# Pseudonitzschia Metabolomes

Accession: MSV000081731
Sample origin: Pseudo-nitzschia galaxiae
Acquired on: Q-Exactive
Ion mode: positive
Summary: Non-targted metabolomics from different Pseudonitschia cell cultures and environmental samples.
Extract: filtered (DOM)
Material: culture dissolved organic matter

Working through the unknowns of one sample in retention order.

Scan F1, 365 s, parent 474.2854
89.060(30)
95.049(27) [C6H7O+]
95.086(21) [C7H11+]
101.060(102) [C5H9O2+]
109.066(31) [C7H9O+]
117.056(18) [C5H9O3+]
123.081(27) [C8H11O+]
168.082(19) [C12H10N+]
169.087(35) [C9H13O3+]
178.050(244) [C9H8NO3+]
190.123(24) [C12H16NO+]
248.165(44) [C15H22NO2+]
313.120(119)
323.126(20)
414.268(112)
474.288(999) [precursor]
ID: Best ion formula, uncertain: C27H40NO6+.

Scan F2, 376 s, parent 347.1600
94.065(32)
108.081(729) [C7H10N+]
109.089(90)
109.101(42) [C8H13+]
119.086(29)
122.097(39)
135.081(103) [C9H11O+]
163.112(28)
202.086(43) [C12H12NO2+]
218.118(31)
259.144(953) [C15H19N2O2+ loss of C3H4O3]
273.150(26)
287.139(999) [C16H19N2O3+ loss of C2H4O2]
315.134(465) [C17H19N2O4+ loss of CH4O]
315.169(23)
319.166(111) [C17H23N2O4+ loss of CO]
329.140(21)
329.175(48)
ID: C18H23N2O5+; most likely C18H22N2O5 as [M+H]+. No structure assigned.

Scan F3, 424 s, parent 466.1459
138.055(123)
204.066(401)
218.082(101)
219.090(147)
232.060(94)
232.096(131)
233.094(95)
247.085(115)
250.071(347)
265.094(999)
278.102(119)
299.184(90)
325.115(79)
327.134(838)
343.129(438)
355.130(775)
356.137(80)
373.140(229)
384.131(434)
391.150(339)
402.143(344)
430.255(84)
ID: Tentative formulas, best first: C20H24N3O10+ (88% of fragment height). If right, neutral C20H23N3O10, [M+H]+. Assuming C20H24N3O10+: main product ions: 391.150 C19H23N2O7+, 373.140 C19H21N2O6+, 355.130 C19H19N2O5+, 343.129 C18H19N2O5+, 327.134 C18H19N2O4+, 278.102 C14H16NO5+, 250.071 C12H12NO5+, 232.060 C12H10NO4+, 218.082 C12H12NO3+, 204.066 C11H10NO3+, 138.055 C7H8NO2+.

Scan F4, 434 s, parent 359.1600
93.070(501) [C7H9+]
95.086(213) [C7H11+]
97.065(276) [C6H9O+]
105.070(212) [C8H9+]
109.065(266) [C7H9O+]
119.085(218) [C9H11+]
123.081(493) [C8H11O+]
125.060(541) [C7H9O2+]
131.085(276) [C10H11+]
133.102(288) [C10H13+]
139.076(870) [C8H11O2+]
148.039(213) [C8H6NO2+]
150.092(266) [C9H12NO+]
159.117(263) [C12H15+]
161.096(271) [C11H13O+]
171.117(222) [C13H15+]
204.066(710) [C11H10NO3+]
205.121(420)
251.164(671)
257.129(235) [C15H17N2O2+]
271.132(320)
285.122(999)
ID: C19H23N2O5+; most likely C19H22N2O5 as [M+H]+. No structure assigned. A better scan would help confirm this.

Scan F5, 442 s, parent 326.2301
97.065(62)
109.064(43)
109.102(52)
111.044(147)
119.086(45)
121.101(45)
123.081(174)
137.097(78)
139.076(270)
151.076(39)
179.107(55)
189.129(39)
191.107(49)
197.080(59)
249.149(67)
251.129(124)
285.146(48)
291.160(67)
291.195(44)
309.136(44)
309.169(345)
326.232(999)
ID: By mass alone: 123.081 C8H11O+, 121.101 C9H13+, 119.086 C9H11+, 111.044 C6H7O2+, 109.102 C8H13+, 97.065 C6H9O+.

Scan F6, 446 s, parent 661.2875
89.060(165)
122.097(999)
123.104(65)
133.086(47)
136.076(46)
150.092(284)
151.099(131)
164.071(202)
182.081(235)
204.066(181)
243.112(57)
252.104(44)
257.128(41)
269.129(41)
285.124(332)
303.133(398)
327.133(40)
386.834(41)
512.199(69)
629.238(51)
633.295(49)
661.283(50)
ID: By mass alone: 150.092 C9H12NO+, 122.097 C8H12N+, 89.060 C4H9O2+. Possible markers: 89.060 (polyethylene glycol unit).

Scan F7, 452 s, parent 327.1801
81.070(207) [C6H9+]
95.086(352) [C7H11+]
97.065(656) [C6H9O+]
98.984(155)
107.049(382) [C7H7O+]
109.101(364) [C8H13+]
115.075(190) [C6H11O2+]
119.086(219) [C9H11+]
121.065(544) [C8H9O+]
121.102(325) [C9H13+]
123.081(537) [C8H11O+]
135.080(169) [C9H11O+]
137.096(158) [C9H13O+]
147.080(206) [C10H11O+]
161.096(190) [C11H13O+]
207.102(477) [C12H15O3+]
235.097(156)
263.164(999) [C16H23O3+ loss of CH2O2 + H2O]
269.115(172)
291.159(609) [C17H23O4+ loss of 2 H2O]
309.147(190)
309.174(806)
ID: C17H27O6+; most likely C17H26O6 as [M+H]+. No structure assigned.
Possible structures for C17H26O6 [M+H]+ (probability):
  CC(=O)OCC1(C)OC2OC3(C)CCC4C(C)CCC1C24OO3 (6%)
  CC1CCC2C(C)C(CC(=O)O)OC3OC4(C)CCC1C32OO4 (4%)
  CC(=O)OC1OC2OC3(C)CCC4C(C)CCC(C1C)C24OO3 (4%)
  CC1CCC2C(C)(C(C)O)C(=O)OC3OC4(C)CCC1C32OO4 (4%)
  something else (82%)

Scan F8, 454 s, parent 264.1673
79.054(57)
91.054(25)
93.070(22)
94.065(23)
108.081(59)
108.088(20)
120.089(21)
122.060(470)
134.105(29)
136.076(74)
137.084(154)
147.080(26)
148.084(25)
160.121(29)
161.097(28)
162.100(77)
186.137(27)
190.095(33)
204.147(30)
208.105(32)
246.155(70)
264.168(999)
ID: Best ion formula, uncertain: C16H23O3+. What was isolated is the M+1 isotope of that ion.

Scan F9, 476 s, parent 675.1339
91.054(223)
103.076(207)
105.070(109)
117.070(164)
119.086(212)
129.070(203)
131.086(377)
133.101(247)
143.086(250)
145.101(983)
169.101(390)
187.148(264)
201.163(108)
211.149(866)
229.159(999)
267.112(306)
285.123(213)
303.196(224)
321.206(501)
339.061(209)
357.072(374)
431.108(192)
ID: By mass alone: 169.101 C13H13+, 145.101 C11H13+, 143.086 C11H11+, 133.101 C10H13+, 131.086 C10H11+, 129.070 C10H9+, 119.086 C9H11+, 117.070 C9H9+, 105.070 C8H9+, 103.076 C5H11O2+, 91.054 C7H7+. Possible markers: 91.054 (benzyl or tropylium).

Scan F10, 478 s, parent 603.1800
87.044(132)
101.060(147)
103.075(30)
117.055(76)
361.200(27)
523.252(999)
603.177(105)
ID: By mass alone: 117.055 C5H9O3+, 101.060 C5H9O2+, 87.044 C4H7O2+.

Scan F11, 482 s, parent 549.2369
105.070(538) [C8H9+]
109.029(131) [C6H5O2+]
119.086(132) [C9H11+]
129.070(189) [C10H9+]
131.086(254) [C10H11+]
133.101(463) [C10H13+]
143.086(158) [C11H11+]
145.102(536) [C11H13+]
147.117(732) [C11H15+]
157.102(183) [C12H13+]
171.118(296) [C13H15+]
185.133(153) [C14H17+]
189.164(180) [C14H21+]
203.180(145) [C15H23+]
211.149(353) [C16H19+]
213.164(999) [C16H21+]
229.159(470) [C16H21O+]
230.163(140)
231.175(972) [C16H23O+]
305.211(516) [C19H29O3+]
321.207(131) [C19H29O4+]
323.221(436) [C19H31O4+]
ID: Tentatively the lipid SQMG 16:4 (C25H40O11S, [M+H]+).

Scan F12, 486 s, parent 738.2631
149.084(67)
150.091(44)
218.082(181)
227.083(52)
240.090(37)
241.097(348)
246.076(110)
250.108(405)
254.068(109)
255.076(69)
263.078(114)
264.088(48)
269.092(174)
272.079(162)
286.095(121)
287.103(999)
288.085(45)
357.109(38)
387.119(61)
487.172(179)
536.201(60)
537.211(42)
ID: Tentative formulas, best first: C38H41N3NaO11+ (95% of fragment height).

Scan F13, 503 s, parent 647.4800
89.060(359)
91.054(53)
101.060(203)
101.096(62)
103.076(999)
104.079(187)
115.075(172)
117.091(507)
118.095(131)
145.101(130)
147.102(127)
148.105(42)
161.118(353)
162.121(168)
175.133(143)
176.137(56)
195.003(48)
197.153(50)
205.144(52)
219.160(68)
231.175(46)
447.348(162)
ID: By mass alone: 161.118 C8H17O3+, 147.102 C7H15O3+, 145.101 C11H13+, 117.091 C6H13O2+, 115.075 C6H11O2+, 103.076 C5H11O2+, 101.096 C6H13O+, 101.060 C5H9O2+, 91.054 C7H7+, 89.060 C4H9O2+. Possible markers: 89.060 (polyethylene glycol unit).

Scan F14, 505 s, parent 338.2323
150.091(23) [C9H12NO+]
150.128(16) [C10H16N+]
151.099(106) [C9H13NO+•]
163.099(29) [C10H13NO+•]
164.108(32) [C10H14NO+]
178.123(98) [C11H16NO+]
179.131(94) [C11H17NO+•]
190.122(17) [C12H16NO+]
192.139(26) [C12H18NO+]
206.154(14) [C13H20NO+]
262.217(195) [C17H28NO+ loss of C2H4O3]
306.206(96) [C18H28NO3+ loss of CH4O]
315.116(33)
338.233(999) [precursor]
ID: C19H32NO4+; most likely C19H31NO4 as [M+H]+. No structure assigned.

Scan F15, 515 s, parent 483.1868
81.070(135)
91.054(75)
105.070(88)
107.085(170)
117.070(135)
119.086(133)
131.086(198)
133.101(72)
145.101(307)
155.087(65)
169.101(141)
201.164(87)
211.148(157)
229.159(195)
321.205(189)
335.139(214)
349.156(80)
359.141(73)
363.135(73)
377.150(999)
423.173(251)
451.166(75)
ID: By mass alone: 169.101 C13H13+, 145.101 C11H13+, 133.101 C10H13+, 131.086 C10H11+, 119.086 C9H11+, 117.070 C9H9+, 107.085 C8H11+, 105.070 C8H9+, 91.054 C7H7+, 81.070 C6H9+.

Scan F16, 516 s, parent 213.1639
81.070(60) [C6H9+]
88.076(58)
93.070(66) [C7H9+]
95.086(218) [C7H11+]
107.086(52) [C8H11+]
109.101(51) [C8H13+]
117.070(47) [C9H9+ loss of C7H12]
119.086(46) [C9H11+ loss of C7H10]
121.101(55) [C9H13+ loss of C7H8]
129.048(54)
129.070(64) [C10H9+ loss of C6H12]
131.086(170) [C10H11+ loss of C6H10]
135.117(82) [C10H15+ loss of C6H6]
143.086(64) [C11H11+ loss of C5H10]
145.043(74)
145.101(118) [C11H13+ loss of C5H8]
153.128(370)
157.102(118) [C12H13+ loss of C4H8]
171.117(248) [C13H15+ loss of C3H6]
185.133(72) [C14H17+ loss of C2H4]
195.131(62)
213.164(999) [precursor]
ID: Composition C16H21+; not identified further.

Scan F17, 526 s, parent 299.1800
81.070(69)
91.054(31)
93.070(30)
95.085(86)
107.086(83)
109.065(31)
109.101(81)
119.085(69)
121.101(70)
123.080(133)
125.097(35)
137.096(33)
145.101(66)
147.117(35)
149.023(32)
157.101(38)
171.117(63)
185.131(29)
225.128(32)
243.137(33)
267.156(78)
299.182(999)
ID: By mass alone: 147.117 C11H15+, 137.096 C9H13O+, 125.097 C8H13O+, 121.101 C9H13+, 119.085 C9H11+, 109.101 C8H13+, 109.065 C7H9O+, 107.086 C8H11+, 95.085 C7H11+, 93.070 C7H9+, 91.054 C7H7+, 81.070 C6H9+. Possible markers: 91.054 (benzyl or tropylium).

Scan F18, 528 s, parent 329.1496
81.070(96) [C6H9+]
91.054(46) [C7H7+]
93.070(44) [C7H9+]
95.086(109) [C7H11+]
107.086(44) [C8H11+]
109.065(38)
121.101(48) [C9H13+]
123.080(40)
131.085(43) [C10H11+]
133.101(37)
161.097(42) [C11H13O+]
175.075(46) [C11H11O2+]
199.124(41) [C13H15N2+]
227.119(999) [C14H15N2O+]
241.135(44) [C15H17N2O+ loss of C3H4O3]
253.134(41) [C16H17N2O+ loss of C2H4O3]
255.114(286) [C15H15N2O2+ loss of C3H6O2]
269.128(412) [C16H17N2O2+ loss of C2H4O2]
287.164(48)
297.123(251) [C17H17N2O3+ loss of CH4O]
301.154(441) [C17H21N2O3+ loss of CO]
311.167(42)
ID: Tentatively C=CC1=C(C)C(=O)NC1=Cc1[nH]c(C=O)c(CCC(=O)OC)c1C or a related isomer (C18H20N2O4, [M+H]+).

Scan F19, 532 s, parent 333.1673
81.070(35) [C6H9+]
91.055(34) [C7H7+]
93.070(71) [C7H9+]
105.070(34) [C8H9+]
107.086(82) [C8H11+]
109.101(37) [C8H13+]
119.086(70) [C9H11+]
121.065(37) [C8H9O+]
121.101(67) [C9H13+]
133.102(36) [C10H13+]
147.080(37) [C10H11O+]
147.117(32) [C11H15+]
159.116(40) [C12H15+]
165.092(133) [C10H13O2+]
167.107(60) [C10H15O2+]
189.128(39) [C13H17O+]
195.102(129) [C11H15O3+]
251.164(107) [C15H23O3+ loss of C2H3NaO2]
275.163(74)
297.184(36)
315.195(37)
333.167(999) [precursor]
ID: Best ion formula, uncertain: C17H26NaO5+.

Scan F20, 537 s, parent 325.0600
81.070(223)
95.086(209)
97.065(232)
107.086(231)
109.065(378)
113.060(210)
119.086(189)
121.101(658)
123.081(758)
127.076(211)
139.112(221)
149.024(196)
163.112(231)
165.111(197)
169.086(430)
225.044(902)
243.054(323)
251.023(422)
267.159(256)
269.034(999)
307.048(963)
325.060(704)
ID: By mass alone: 139.112 C9H15O+, 127.076 C7H11O2+, 123.081 C8H11O+, 121.101 C9H13+, 119.086 C9H11+, 113.060 C6H9O2+, 109.065 C7H9O+, 107.086 C8H11+, 97.065 C6H9O+, 95.086 C7H11+, 81.070 C6H9+.

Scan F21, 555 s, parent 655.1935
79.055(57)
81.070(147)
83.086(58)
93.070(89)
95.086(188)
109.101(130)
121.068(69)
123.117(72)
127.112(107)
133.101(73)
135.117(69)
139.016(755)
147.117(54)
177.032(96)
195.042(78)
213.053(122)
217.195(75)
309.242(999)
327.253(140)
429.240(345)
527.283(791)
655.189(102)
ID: By mass alone: 147.117 C11H15+, 135.117 C10H15+, 133.101 C10H13+, 127.112 C8H15O+, 123.117 C9H15+, 109.101 C8H13+, 95.086 C7H11+, 93.070 C7H9+, 83.086 C6H11+, 81.070 C6H9+, 79.055 C6H7+.

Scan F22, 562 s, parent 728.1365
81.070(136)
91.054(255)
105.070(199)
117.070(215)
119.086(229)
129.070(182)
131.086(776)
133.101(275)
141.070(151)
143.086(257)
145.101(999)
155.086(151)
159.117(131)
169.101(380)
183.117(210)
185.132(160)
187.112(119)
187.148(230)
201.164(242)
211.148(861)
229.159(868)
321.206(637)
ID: By mass alone: 169.101 C13H13+, 159.117 C12H15+, 155.086 C12H11+, 145.101 C11H13+, 143.086 C11H11+, 141.070 C11H9+, 133.101 C10H13+, 131.086 C10H11+, 129.070 C10H9+, 119.086 C9H11+, 117.070 C9H9+, 105.070 C8H9+, 91.054 C7H7+, 81.070 C6H9+. Possible markers: 91.054 (benzyl or tropylium).
